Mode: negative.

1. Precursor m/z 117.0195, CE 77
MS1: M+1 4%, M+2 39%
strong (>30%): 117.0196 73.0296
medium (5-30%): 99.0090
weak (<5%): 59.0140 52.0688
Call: Peaks explained: 99.0090 C4H3O3-, 73.0296 C3H5O2-, 59.0140 C2H3O2-. [M-H]- of C4H6O4, probably Succinic acid, O=C(O)CCC(=O)O. Estimated probability 0.78. Retention time: 494 s.
Candidates for C4H6O4 [M-H]-, with the chance of each: Succinic acid, O=C(O)CCC(=O)O: 0.78 | none of these: 0.22

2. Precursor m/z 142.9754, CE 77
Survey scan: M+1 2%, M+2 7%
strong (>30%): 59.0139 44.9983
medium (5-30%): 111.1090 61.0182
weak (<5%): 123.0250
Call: Likely salt cluster ion: C3H4O4K-. Estimated probability 0.97. Retention time: 496 s.

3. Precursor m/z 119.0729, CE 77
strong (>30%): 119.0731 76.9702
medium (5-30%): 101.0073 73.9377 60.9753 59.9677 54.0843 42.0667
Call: Reads as inorganic or metal-containing ion. Estimated probability 0.80. The spectrum may be mixed. Retention time: 498 s.

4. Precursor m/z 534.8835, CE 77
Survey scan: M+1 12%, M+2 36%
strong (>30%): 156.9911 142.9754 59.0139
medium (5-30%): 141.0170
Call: Likely salt cluster ion: C5H6O14F6P2Na3-. Estimated probability 0.84. Retention time: 489 s.

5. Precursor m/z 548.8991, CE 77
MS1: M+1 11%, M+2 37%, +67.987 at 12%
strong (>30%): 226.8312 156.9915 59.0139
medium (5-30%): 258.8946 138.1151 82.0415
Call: Likely salt cluster ion: C6H8O14F6P2Na3-. This scan alone may not settle the call. Estimated probability 0.85. Retention time: 494 s.

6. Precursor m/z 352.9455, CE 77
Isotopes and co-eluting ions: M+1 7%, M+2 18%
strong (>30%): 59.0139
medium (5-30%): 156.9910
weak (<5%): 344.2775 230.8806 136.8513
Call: Ion formula probably C9H5O13S-. This scan alone may not settle the call. Retention time: 493 s.

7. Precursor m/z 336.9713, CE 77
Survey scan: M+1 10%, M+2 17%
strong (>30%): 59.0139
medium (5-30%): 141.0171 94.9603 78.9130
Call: Likely salt cluster ion: C8H12O8NaK2-. This scan alone may not settle the call. Estimated probability 0.77. Retention time: 485 s.

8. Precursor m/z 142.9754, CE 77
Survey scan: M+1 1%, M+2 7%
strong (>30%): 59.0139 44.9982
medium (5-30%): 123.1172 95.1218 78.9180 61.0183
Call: Likely salt cluster ion: C3H4O4K-. Estimated probability 0.97. Retention time: 499 s.

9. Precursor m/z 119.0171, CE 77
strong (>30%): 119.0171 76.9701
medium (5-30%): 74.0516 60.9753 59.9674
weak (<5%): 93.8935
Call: Main product ions: 76.9701 CHO2S-, 60.9753 CHOS-. Ion formula probably C4H7O2S-. Class: Sulfonyls. Estimated probability 0.51. The spectrum may be mixed. Retention time: 496 s.

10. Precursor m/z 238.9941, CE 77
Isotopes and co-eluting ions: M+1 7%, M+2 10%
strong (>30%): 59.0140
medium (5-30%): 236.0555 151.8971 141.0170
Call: Likely salt cluster ion: C4H9O8PNa-. This scan alone may not settle the call. Estimated probability 0.95. Retention time: 485 s.

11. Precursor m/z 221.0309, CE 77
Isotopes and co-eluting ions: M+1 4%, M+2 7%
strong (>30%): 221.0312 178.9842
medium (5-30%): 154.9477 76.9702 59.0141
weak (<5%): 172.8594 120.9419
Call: Reads as inorganic or metal-containing ion. Estimated probability 0.80. Retention time: 493 s.

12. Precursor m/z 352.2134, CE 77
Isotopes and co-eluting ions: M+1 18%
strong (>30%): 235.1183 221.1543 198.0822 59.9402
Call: Ion formula probably C19H30NO5-. Much of the strong signal is not assigned to this ion. Retention time: 497 s.

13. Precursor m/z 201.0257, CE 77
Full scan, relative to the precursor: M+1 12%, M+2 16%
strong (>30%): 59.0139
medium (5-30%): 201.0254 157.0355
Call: Formula candidates: C5H13O4S2- 0.12. Retention time: 486 s.

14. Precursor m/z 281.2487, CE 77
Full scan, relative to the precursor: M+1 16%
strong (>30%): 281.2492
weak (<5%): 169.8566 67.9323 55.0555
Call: The ion is C18H33O2-. Retention time: 494 s.

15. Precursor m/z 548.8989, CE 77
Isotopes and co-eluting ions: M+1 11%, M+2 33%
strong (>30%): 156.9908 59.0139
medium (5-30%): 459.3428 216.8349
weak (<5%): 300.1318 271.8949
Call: Likely salt cluster ion: C6H12O18P2Na5-. This scan alone may not settle the call. Estimated probability 0.88. Retention time: 491 s.

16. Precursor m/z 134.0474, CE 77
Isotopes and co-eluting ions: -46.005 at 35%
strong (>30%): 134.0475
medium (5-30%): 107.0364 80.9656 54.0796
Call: The ion is C5H4N5-. Retention time: 498 s.

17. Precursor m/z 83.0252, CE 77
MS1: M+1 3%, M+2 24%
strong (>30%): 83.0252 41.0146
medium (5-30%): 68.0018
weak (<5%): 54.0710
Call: Ion C3H3N2O-, likely [M-H]- of C3H4N2O; structure open. Estimated probability 0.78. Retention time: 495 s.
Candidates for C3H4N2O [M-H]-, with the chance of each: 1,3-Dihydroimidazol-2-one, O=c1[nH]cc[nH]1: 0.28 | Cyanoacetamide, N#CCC(N)=O: 0.04 | none of these: 0.68

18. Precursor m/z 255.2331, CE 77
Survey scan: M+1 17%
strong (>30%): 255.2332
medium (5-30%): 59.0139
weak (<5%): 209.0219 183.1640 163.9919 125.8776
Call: The ion is C16H31O2-. Retention time: 499 s.

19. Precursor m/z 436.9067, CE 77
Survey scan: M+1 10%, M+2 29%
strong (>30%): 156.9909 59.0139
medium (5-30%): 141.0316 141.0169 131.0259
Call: Likely salt cluster ion: C5H7O14PNa5-. This scan alone may not settle the call. Estimated probability 0.83. Retention time: 491 s.

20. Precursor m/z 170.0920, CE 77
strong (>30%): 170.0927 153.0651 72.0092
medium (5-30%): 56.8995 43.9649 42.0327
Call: Losses from the precursor: NH3 to 153.0651. Retention time: 491 s.

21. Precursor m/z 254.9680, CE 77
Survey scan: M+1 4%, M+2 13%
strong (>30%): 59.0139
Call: Likely salt cluster ion: C6H9O6K2-. This scan alone may not settle the call. Estimated probability 0.95. Retention time: 491 s.

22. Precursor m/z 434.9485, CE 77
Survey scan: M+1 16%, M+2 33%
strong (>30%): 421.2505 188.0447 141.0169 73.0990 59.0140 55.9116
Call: Likely salt cluster ion: C8H15O12PNaK2-. This scan alone may not settle the call. Estimated probability 0.86. Retention time: 496 s.

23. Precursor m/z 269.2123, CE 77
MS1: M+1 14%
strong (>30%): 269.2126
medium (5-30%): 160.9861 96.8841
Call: Ion formula probably C16H29O3-. This scan alone may not settle the call. Retention time: 493 s.

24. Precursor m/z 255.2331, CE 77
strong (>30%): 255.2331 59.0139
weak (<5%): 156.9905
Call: Ion C16H31O2-, likely [M-H]- of C16H32O2; structure open. Estimated probability 0.70. The spectrum may be mixed. Retention time: 491 s.
Candidates for C16H32O2 [M-H]-, with the chance of each: tetradecan-2-yl acetate, CCCCCCCCCCCCC(C)OC(C)=O: 0.14 | tetradecan-7-yl acetate, CCCCCCCC(CCCCCC)OC(C)=O: 0.10 | tetradecan-6-yl acetate, CCCCCCCCC(CCCCC)OC(C)=O: 0.07 | tetradecan-4-yl acetate, CCCCCCCCCCC(CCC)OC(C)=O: 0.05 | tetradecan-5-yl acetate, CCCCCCCCCC(CCCC)OC(C)=O: 0.03 | none of these: 0.61

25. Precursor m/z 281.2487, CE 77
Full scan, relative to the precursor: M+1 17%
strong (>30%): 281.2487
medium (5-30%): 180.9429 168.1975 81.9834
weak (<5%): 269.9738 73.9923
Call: The ion is C18H33O2-. Retention time: 487 s.

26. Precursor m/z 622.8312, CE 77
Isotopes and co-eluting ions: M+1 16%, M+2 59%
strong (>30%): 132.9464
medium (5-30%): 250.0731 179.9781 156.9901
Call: Reads as inorganic or metal-containing ion. Estimated probability 0.65. Retention time: 490 s.

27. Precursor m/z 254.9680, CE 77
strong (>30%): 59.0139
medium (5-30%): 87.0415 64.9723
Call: Likely salt cluster ion: C6H9O6K2-. This scan alone may not settle the call. Estimated probability 0.95. The spectrum may be mixed. Retention time: 494 s.

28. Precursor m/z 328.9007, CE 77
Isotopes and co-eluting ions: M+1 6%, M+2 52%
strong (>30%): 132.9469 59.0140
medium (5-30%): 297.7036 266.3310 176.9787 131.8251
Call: Reads as inorganic or metal-containing ion. Estimated probability 0.65. Retention time: 488 s.

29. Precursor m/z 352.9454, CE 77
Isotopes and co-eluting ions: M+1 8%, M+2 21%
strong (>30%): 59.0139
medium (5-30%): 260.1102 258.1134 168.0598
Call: Ion formula probably C9H5O13S-. This scan alone may not settle the call. Retention time: 496 s.

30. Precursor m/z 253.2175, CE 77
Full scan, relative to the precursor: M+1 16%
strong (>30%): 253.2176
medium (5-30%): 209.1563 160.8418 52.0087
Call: Ion C16H29O2-, likely [M-H]- of C16H30O2; structure open. Retention time: 497 s.

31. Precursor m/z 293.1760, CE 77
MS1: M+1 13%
strong (>30%): 236.1060 221.1547 220.1467
medium (5-30%): 196.7940 192.1156 161.9121 126.8464 92.0745 68.0373 52.9001
Call: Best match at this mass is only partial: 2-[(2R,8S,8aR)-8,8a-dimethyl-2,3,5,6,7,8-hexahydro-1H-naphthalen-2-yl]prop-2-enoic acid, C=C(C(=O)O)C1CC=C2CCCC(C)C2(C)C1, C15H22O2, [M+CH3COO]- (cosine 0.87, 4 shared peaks). Formula candidates: C17H25O4- 0.89. Retention time: 496 s.

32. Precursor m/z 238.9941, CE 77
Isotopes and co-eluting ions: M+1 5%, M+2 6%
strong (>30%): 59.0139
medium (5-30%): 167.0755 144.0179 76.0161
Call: Likely salt cluster ion: C4H9O8PNa-. This scan alone may not settle the call. Estimated probability 0.95. Retention time: 494 s.

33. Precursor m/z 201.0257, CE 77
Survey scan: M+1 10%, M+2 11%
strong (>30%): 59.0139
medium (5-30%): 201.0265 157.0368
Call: Formula candidates: C5H13O4S2- 0.16. Retention time: 489 s.

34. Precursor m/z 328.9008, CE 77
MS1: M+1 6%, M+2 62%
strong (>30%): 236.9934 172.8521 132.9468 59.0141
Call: Likely salt cluster ion: C4H9O8ClPK2-. Estimated probability 0.84. Retention time: 492 s.

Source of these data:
Source: Escherichia coli
Mass spectrometer: Thermo Orbitrap Exploris 240
Material: bacterial cell pellet
Strain: clinical isolate
Dose: 4x MIC
Time: 4 h
Title: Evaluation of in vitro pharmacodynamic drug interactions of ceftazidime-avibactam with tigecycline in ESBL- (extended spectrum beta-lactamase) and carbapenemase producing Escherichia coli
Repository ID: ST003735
